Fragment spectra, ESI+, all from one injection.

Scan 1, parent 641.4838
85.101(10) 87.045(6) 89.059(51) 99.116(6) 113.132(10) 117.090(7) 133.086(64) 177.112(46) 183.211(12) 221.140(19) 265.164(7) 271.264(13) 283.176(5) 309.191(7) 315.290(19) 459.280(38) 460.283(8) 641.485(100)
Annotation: Main product ions: 459.280 C20H43O11+, 315.290 C19H39O3+, 271.264 C17H35O2+, 89.059 C4H9O2+. [M+H]+ of C33H68O11; a weak lead is C13-Alcohol-10-ethoxylate, CCCCCCCCCCCCCOCCOCCOCCOCCOCCOCCOCCOCCOCCOCCO or something close to it. Estimated probability 0.51. Elutes at 6.5 min.
Structure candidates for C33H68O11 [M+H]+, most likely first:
C13-Alcohol-10-ethoxylate, CCCCCCCCCCCCCOCCOCCOCCOCCOCCOCCOCCOCCOCCOCCO 0.34
CC(C)CCCCCCCCCCOCCOCCOCCOCCOCCOCCOCCOCCOCCOCCO 0.03
something else 0.63

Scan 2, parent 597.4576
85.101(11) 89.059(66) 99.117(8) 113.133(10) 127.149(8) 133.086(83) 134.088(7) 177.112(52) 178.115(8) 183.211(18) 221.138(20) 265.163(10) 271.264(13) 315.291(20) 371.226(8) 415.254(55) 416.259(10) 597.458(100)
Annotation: Fragments: 415.254 C18H39O10+, 89.059 C4H9O2+. C31H65O10+; most likely C31H64O10 as [M+H]+. No structure assigned. Class: Organooxygen compounds. Estimated probability 0.85. Elutes at 6.5 min.
Structure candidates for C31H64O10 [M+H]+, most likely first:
CCCCCCCCCCCCCOCCOCCOCCOCCOCCOCCOCCOCCOCCO 0.35
CCCCCCCCCCC(C)COCCOCCOCCOCCOCCOCCOCCOCCOCCO 0.04
CC(C)CCCCCCCCCCOCCOCCOCCOCCOCCOCCOCCOCCOCCO 0.04
CCCCCCCC(CCCCC)OCCOCCOCCOCCOCCOCCOCCOCCOCCO 0.03
something else 0.54

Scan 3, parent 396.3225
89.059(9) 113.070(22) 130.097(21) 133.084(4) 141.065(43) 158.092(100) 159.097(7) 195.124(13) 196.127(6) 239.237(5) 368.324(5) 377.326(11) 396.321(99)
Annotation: Ion formula probably C22H42N3O3+. This scan alone may not settle the call. Estimated probability 0.81. Elutes at 6.6 min.

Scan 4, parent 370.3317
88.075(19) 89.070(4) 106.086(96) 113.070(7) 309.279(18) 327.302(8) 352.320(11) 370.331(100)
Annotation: Neutral losses: H2O to 352.320. Fragment formulas: 106.086 C4H12NO2+, 88.075 C4H10NO+. Likely the lipid FA 18:1 amide of diethanolamine (C22H43NO3, [M+H]+). Estimated probability 0.87. Elutes at 6.6 min.

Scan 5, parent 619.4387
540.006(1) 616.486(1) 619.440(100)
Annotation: Composition C31H64NaO10+; not identified further. This ion alone may not settle the call. Elutes at 6.7 min.

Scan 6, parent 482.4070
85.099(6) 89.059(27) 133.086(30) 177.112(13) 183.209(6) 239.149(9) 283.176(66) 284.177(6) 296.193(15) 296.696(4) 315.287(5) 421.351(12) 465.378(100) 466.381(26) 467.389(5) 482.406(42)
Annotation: Fragments: 465.378 C25H53O7+, 421.351 C23H49O6+, 283.176 C12H27O7+. C25H56NO7+; most likely C25H52O7 as [M+NH4]+. No structure assigned. Class: Organooxygen compounds. Estimated probability 0.89. Elutes at 6.7 min.
Structure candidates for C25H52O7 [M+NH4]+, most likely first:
CCCCCCCCCCCCCOCCOCCOCCOCCOCCOCCO 0.33
CC(C)CCCCCCCCCCOCCOCCOCCOCCOCCOCCO 0.15
something else 0.52

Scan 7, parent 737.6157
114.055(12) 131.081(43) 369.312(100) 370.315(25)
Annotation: Fragments: 369.312 C21H41N2O3+, 131.081 C5H11N2O2+, 114.055 C5H8NO2+. Ion formula probably C42H81N4O6+. Estimated probability 0.87. Elutes at 6.7 min.

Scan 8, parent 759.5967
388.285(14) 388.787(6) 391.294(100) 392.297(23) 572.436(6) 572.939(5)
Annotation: Ion formula probably C42H80N4NaO6+. This ion alone may not settle the call. Estimated probability 0.85. Elutes at 6.7 min.

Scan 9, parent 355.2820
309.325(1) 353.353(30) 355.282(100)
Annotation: Ion formula probably C19H40NaO4+. This ion alone may not settle the call. Elutes at 6.8 min.

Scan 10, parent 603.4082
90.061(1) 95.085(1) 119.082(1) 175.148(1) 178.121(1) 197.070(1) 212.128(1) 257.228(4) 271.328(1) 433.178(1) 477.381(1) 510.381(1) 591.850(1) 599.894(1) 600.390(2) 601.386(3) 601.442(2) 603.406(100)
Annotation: Ion formula probably C30H60NaO10+. This ion alone may not settle the call. Elutes at 6.8 min.

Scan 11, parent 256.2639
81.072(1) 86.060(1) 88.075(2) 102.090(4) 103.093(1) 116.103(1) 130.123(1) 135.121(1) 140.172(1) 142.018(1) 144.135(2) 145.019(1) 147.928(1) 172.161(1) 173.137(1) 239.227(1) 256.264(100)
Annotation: Main product ions: 130.123 C7H16NO+, 102.090 C5H12NO+, 88.075 C4H10NO+, 86.060 C4H8NO+. C16H34NO+; most likely C16H33NO as [M+H]+. No structure assigned. Elutes at 6.9 min.

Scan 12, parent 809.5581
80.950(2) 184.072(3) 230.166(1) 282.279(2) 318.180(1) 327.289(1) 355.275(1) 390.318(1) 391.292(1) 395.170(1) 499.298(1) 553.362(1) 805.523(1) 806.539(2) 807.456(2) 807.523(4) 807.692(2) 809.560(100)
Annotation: No confident formula. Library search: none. Elutes at 6.9 min.

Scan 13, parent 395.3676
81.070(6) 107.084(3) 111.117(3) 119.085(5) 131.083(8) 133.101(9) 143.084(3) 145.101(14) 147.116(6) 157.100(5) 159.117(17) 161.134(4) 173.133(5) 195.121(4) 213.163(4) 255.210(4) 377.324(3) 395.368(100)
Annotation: Peaks explained: 159.117 C12H15+, 145.101 C11H13+. C29H47+; most likely C29H50O2 as [M+H-2H2O]+. No structure assigned. Class: Steroids and steroid derivatives. Estimated probability 0.87. Elutes at 6.9 min.
Structure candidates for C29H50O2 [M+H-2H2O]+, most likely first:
Ikshusterol, CCC(CCC(C)C1CCC2C3C(O)C=C4CC(O)CCC4(C)C3CCC12C)C(C)C 0.10
something else 0.90

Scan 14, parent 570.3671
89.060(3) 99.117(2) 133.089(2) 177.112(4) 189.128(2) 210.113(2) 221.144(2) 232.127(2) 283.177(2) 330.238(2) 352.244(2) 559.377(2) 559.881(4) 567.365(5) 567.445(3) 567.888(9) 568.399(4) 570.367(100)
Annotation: Low-mass fragments fit 99.117 C7H15+, 89.060 C4H9O2+. Commonly read as 89.060 (polyethylene glycol unit), though other structures fit. No confident formula. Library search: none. Elutes at 6.9 min.

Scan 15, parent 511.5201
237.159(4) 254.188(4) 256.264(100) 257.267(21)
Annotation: Possibly a dimer of the ion at 256.264. Formula candidates: C32H67N2O2+ (48% of fragment height). The first would be C32H66N2O2 as [M+H]+. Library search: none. Elutes at 6.9 min.

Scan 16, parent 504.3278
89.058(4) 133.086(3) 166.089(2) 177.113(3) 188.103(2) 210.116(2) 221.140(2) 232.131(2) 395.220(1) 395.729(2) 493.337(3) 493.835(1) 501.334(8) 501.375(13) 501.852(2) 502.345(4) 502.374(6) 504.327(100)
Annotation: No confident formula. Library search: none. Elutes at 6.9 min.

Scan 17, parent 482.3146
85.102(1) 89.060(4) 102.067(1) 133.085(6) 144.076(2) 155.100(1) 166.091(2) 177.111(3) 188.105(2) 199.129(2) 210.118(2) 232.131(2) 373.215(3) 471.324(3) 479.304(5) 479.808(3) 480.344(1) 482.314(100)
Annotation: Low-mass fragments fit 144.076 C5H10N3O2+, 89.060 C4H9O2+, 85.102 C6H13+. Commonly read as 89.060 (polyethylene glycol unit), though other structures fit. No confident formula. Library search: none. Elutes at 6.9 min.

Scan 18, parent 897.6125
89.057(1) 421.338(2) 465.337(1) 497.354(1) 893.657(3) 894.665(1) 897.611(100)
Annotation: Ion formula probably C44H90NaO16+. This ion alone may not settle the call. Elutes at 6.9 min.

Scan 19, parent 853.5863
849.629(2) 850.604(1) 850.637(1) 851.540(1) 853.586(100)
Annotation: Ion formula probably C42H86NaO15+. This ion alone may not settle the call. Elutes at 7.0 min.

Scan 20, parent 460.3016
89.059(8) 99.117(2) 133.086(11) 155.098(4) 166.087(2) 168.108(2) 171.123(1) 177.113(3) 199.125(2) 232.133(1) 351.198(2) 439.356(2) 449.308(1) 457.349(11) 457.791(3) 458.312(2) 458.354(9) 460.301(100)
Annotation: Low-mass fragments fit 171.123 C7H15N4O+, 99.117 C7H15+, 89.059 C4H9O2+. Commonly read as 89.059 (polyethylene glycol unit), though other structures fit. No confident formula. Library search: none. Elutes at 7.0 min.

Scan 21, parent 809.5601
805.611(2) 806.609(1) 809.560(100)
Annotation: Ion formula probably C40H82NaO14+. This ion alone may not settle the call. Elutes at 7.0 min.

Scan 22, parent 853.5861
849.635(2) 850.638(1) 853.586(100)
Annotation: Ion formula probably C42H86NaO15+. This ion alone may not settle the call. Elutes at 7.0 min.

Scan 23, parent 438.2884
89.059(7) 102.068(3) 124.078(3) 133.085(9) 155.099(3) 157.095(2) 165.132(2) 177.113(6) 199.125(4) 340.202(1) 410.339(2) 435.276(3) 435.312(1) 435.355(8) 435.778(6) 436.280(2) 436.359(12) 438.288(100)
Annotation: Low-mass fragments fit 89.059 C4H9O2+. Commonly read as 89.059 (polyethylene glycol unit), though other structures fit. No confident formula. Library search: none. Elutes at 7.0 min.

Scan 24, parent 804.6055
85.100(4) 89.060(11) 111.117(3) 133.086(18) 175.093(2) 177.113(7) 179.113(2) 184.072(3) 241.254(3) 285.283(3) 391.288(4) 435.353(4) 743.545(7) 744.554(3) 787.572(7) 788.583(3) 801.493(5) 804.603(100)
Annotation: Ion formula probably C40H86NO14+. This scan alone may not settle the call. Estimated probability 0.76. Elutes at 7.0 min.

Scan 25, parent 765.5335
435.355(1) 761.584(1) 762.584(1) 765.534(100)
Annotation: Ion formula probably C38H78NaO13+. This ion alone may not settle the call. Elutes at 7.0 min.
